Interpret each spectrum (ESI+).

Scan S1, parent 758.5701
{"mz": [86.0964,184.0734,758.5690], "RelativeIntensity": [2,100,3], "ann": ["","C5H15NO4P+","C42H81NO8P+ precursor"]}
Best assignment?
Probably PC 34:2, C42H80NO8P, as [M+H]+.

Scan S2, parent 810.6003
{"mz": [86.0965,184.0735,810.6011], "RelativeIntensity": [2,100,2], "ann": ["","C5H15NO4P+","C46H85NO8P+ precursor"]}
Annotation?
C46H85NO8P+; most likely C46H84NO8P as [M+H]+. No structure assigned.

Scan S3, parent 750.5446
{"mz": [57.0338,57.0702,71.0858,85.1012,88.1121,184.0736,186.0790,230.0252,245.3039,278.8787,387.2886,544.6631,609.5264,657.5964], "RelativeIntensity": [14,23,62,26,100,91,21,14,15,15,15,19,73,15], "ann": ["C3H5O+","C4H9+","C5H11+","C6H13+","C5H14N+","C5H15NO4P+","","","","","C25H39O3+","","C41H69O3+ loss of C2H8NO4P",""]}
Identity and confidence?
Tentative composition C43H77NO7P+. A better scan would help confirm this.

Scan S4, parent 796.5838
{"mz": [184.0735,185.0769], "RelativeIntensity": [100,5], "ann": ["C5H15NO4P+",""]}
Best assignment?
Tentative composition C45H83NO8P+.

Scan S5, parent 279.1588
{"mz": [57.0703,149.0235], "RelativeIntensity": [4,100], "ann": ["","C8H5O3+ loss of C8H18O"]}
Best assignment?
[M+H]+ of C16H22O4; a weak lead is Dibutyl phthalate, CCCCOC(=O)c1ccccc1C(=O)OCCCC or something close to it. Class: Benzene and substituted derivatives.
Ranked candidates for C16H22O4 [M+H]+: 47% Dibutyl phthalate, CCCCOC(=O)c1ccccc1C(=O)OCCCC; 10% Octyl hydrogen phthalate, CCCCCCCCOC(=O)c1ccccc1C(=O)O; 5% Diisobutyl phthalate, CC(C)COC(=O)c1ccccc1C(=O)OCC(C)C; 4% Butyl isobutyl phthalate, CCCCOC(=O)c1ccccc1C(=O)OCC(C)C; 34% none of these

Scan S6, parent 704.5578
{"mz": [184.0735,563.5014], "RelativeIntensity": [100,4], "ann": ["C5H15NO4P+","C36H67O4+ loss of C3H12NO3P"]}
Best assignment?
Probably PC O-31:1, C39H78NO7P, as [M+H]+.

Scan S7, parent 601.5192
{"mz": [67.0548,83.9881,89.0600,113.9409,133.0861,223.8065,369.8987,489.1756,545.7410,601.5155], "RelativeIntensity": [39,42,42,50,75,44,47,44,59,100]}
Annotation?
Composition C37H70NaO4+; not identified further. Another ion of the same compound would help confirm this. Much of the strong signal is not assigned to this ion.

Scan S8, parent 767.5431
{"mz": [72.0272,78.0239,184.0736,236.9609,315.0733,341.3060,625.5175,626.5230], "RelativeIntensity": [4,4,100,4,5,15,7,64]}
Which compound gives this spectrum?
Composition C43H77NO8P+; not identified further. What was isolated is the M+1 isotope of that ion.

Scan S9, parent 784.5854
{"mz": [86.0965,184.0735,784.5862], "RelativeIntensity": [2,100,2], "ann": ["","C5H15NO4P+","C44H83NO8P+ precursor"]}
Identity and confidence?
Probably PC 36:3, C44H82NO8P, as [M+H]+.

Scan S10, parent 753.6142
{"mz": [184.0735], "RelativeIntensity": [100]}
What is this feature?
Formula candidates: C40H86N2O8P+ (74% of fragment height). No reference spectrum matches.

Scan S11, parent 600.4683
{"mz": [53.0499,76.0110,87.8841,89.0598,133.0861,169.0641,177.1129,404.8474,415.2511,456.0443,570.4062,586.0187], "RelativeIntensity": [10,12,11,100,92,14,23,46,25,12,13,12], "ann": ["","","","C4H9O2+","C6H13O3+","C12H9O+","C8H17O4+","","","","",""]}
What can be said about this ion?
[M+NH4]+ of C30H62O10; probably Polidocanol, CCCCCCCCCCCCOCCOCCOCCOCCOCCOCCOCCOCCOCCO or a near isomer.
Ranked candidates for C30H62O10 [M+NH4]+: 84% Polidocanol, CCCCCCCCCCCCOCCOCCOCCOCCOCCOCCOCCOCCOCCO; 16% none of these

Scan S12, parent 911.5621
{"mz": [75.8968,106.0982,113.9271,116.1446,130.0181,145.9817,148.8904,270.1329,283.0194,381.0114,651.5271,911.5555], "RelativeIntensity": [6,7,6,7,6,7,8,7,100,8,17,27], "ann": ["","","","","","","","","C6H13NaO9P+","","","C47H85NaO13P+ precursor"]}
Identity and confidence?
Probably PI 38:3, C47H85O13P, as [M+Na]+.

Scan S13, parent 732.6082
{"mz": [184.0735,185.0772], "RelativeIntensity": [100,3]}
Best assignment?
Composition C41H84N2O6P+; not identified further. Class: Sphingolipids. What was isolated is the M+1 isotope of that ion.

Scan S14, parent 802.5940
{"mz": [104.1072,108.1452,184.0734,293.3662,300.7800,305.8698,526.3756,617.5490,674.1880,802.5954], "RelativeIntensity": [5,3,100,3,4,4,4,18,4,5], "ann": ["C5H14NO+","","C5H15NO4P+","","","","","C40H73O4+ loss of C4H12NO5P","","C44H85NO9P+ precursor"]}
Best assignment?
Tentative composition C44H85NO9P+.

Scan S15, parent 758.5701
{"mz": [184.0735,758.5688], "RelativeIntensity": [100,3], "ann": ["C5H15NO4P+","C42H81NO8P+ precursor"]}
Annotation?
C42H81NO8P+; most likely C42H80NO8P as [M+H]+. No structure assigned.

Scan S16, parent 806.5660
{"mz": [86.0965,146.9720,146.9817,184.0732,300.0364,303.2643,313.1312,429.1599,449.4243,540.8919,601.5178,623.5007,747.4884,806.5549], "RelativeIntensity": [13,7,52,48,6,7,6,8,8,7,9,100,41,23], "ann": ["C5H12N+","","C2H5NaO4P+","","","","","","","","","","",""]}
What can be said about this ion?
Probably PC 36:3, C44H82NO8P, as [M+Na]+.

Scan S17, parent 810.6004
{"mz": [86.0965,184.0735,810.6005], "RelativeIntensity": [2,100,2], "ann": ["","C5H15NO4P+","C46H85NO8P+ precursor"]}
What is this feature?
C46H85NO8P+; most likely C46H84NO8P as [M+H]+. No structure assigned.

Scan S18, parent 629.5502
{"mz": [57.0702,67.0545,71.0857,81.0697,85.1013,93.0705,95.0855,107.0857,121.1016,123.1170,341.3049,435.3750,450.3720,629.5502], "RelativeIntensity": [12,13,13,16,10,9,34,8,16,9,84,11,8,100], "ann": ["C4H9+","C5H7+","C5H11+","C6H9+","C6H13+","C7H9+","C7H11+","C8H11+","C9H13+","C9H15+","C21H41O3+","","","C41H73O4+ precursor"]}
Identity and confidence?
Tentative composition C41H73O4+.

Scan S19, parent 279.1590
{"mz": [57.0702,149.0235], "RelativeIntensity": [5,100], "ann": ["C4H9+","C8H5O3+ loss of C8H18O"]}
Identity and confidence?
[M+H]+ of C16H22O4; best candidate, uncertain: MEHP, CCCCC(CC)COC(=O)c1ccccc1C(=O)O. Class: Benzene and substituted derivatives.
Ranked candidates for C16H22O4 [M+H]+: 65% MEHP, CCCCC(CC)COC(=O)c1ccccc1C(=O)O; 4% Octyl hydrogen phthalate, CCCCCCCCOC(=O)c1ccccc1C(=O)O; 31% none of these

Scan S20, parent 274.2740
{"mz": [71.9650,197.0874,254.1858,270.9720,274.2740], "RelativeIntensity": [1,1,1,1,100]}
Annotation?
Tentative composition C16H36NO2+.

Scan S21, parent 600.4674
{"mz": [89.0597,118.0620,133.0860,177.1122,415.2530,535.4396], "RelativeIntensity": [88,12,100,45,28,14], "ann": ["C4H9O2+","","C6H13O3+","C8H17O4+","C18H39O10+ loss of C12H27N",""]}
What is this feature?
[M+NH4]+ of C30H62O10; probably Polidocanol, CCCCCCCCCCCCOCCOCCOCCOCCOCCOCCOCCOCCOCCO or a near isomer.
Ranked candidates for C30H62O10 [M+NH4]+: 85% Polidocanol, CCCCCCCCCCCCOCCOCCOCCOCCOCCOCCOCCOCCOCCO; 15% none of these

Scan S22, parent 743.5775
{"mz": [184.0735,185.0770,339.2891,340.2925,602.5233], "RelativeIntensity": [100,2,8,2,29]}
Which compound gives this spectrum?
Probably PC O-34:3, C42H80NO7P, as [M+H]+. What was isolated is the M+1 isotope of that ion.

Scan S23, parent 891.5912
{"mz": [81.0699,83.0856,95.0856,97.1009,97.9755,121.1014,184.0735,508.3451,631.5659,743.5024], "RelativeIntensity": [4,5,6,3,3,3,6,3,100,4], "ann": ["C6H9+","C6H11+","C7H11+","","","","","","C41H75O4+",""]}
What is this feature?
Tentatively the lipid PI 38:2 (C47H87O13P, [M+H]+).

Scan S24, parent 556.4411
{"mz": [82.0628,89.0601,133.0861,177.1116,371.2280], "RelativeIntensity": [10,83,100,35,64], "ann": ["","C4H9O2+","C6H13O3+","C8H17O4+","C16H35O9+ loss of C12H27N"]}
What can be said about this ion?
[M+NH4]+ of C28H58O9; probably Octaethylene glycol monododecyl ether, CCCCCCCCCCCCOCCOCCOCCOCCOCCOCCOCCOCCO or a near isomer.
Ranked candidates for C28H58O9 [M+NH4]+: 75% Octaethylene glycol monododecyl ether, CCCCCCCCCCCCOCCOCCOCCOCCOCCOCCOCCOCCO; 25% none of these

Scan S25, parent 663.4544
{"mz": [51.9287,78.9593,159.0085,335.0728,392.8713,483.4436,495.2653,551.3287,561.8733,607.3909], "RelativeIntensity": [8,8,9,10,9,10,100,85,11,35], "ann": ["","","","","","","C30H40O4P+ loss of C12H24","C34H48O4P+ loss of C8H16","","C38H56O4P+ loss of C4H8"]}
What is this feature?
Likely Tris(2,4-di-tert-butylphenyl)phosphate, CC(C)(C)c1ccc(OP(=O)(Oc2ccc(C(C)(C)C)cc2C(C)(C)C)Oc2ccc(C(C)(C)C)cc2C(C)(C)C)c(C(C)(C)C)c1 (C42H63O4P, [M+H]+).
Ranked candidates for C42H63O4P [M+H]+: 77% Tris(2,4-di-tert-butylphenyl)phosphate, CC(C)(C)c1ccc(OP(=O)(Oc2ccc(C(C)(C)C)cc2C(C)(C)C)Oc2ccc(C(C)(C)C)cc2C(C)(C)C)c(C(C)(C)C)c1; 4% tris(3,5-ditert-butylphenyl) phosphate, CC(C)(C)c1cc(OP(=O)(Oc2cc(C(C)(C)C)cc(C(C)(C)C)c2)Oc2cc(C(C)(C)C)cc(C(C)(C)C)c2)cc(C(C)(C)C)c1; 19% none of these

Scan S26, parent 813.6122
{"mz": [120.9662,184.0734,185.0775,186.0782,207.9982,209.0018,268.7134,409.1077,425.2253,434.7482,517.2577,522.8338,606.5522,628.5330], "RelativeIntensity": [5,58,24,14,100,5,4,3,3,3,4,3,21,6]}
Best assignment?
Composition C45H86N2O8P+; not identified further. Another ion of the same compound would help confirm this.

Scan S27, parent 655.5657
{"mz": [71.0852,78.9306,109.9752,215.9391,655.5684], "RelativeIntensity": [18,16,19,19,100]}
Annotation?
Reads as inorganic or metal-containing ion.

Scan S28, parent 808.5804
{"mz": [86.0965,135.1542,146.9819,184.0735,238.8155,244.9007,313.8409,603.5332,625.5181,749.5131,808.5797], "RelativeIntensity": [31,7,100,62,8,8,8,37,92,63,49], "ann": ["C5H12N+","","C2H5NaO4P+","","","","","","","C41H75NaO8P+ loss of C3H9N","C44H84NNaO8P+ precursor"]}
Identity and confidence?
C44H84NNaO8P+; most likely C44H84NO8P as [M+Na]+. No structure assigned. Class: Glycerophospholipids.

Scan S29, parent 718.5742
{"mz": [184.0735,577.5172], "RelativeIntensity": [100,3], "ann": ["C5H15NO4P+",""]}
Best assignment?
Probably PC O-32:1, C40H80NO7P, as [M+H]+.

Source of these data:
Source: Homo sapiens
MS platform: Thermo Q Exactive Orbitrap
Preparation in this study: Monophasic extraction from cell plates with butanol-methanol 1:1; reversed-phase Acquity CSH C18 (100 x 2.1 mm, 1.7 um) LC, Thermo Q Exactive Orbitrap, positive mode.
Strain: 22Rv1
Material: prostate cancer cells
Extract: butanol-methanol 1:1
Genotype: THEM6 knockout 2 (CRISPR)
Run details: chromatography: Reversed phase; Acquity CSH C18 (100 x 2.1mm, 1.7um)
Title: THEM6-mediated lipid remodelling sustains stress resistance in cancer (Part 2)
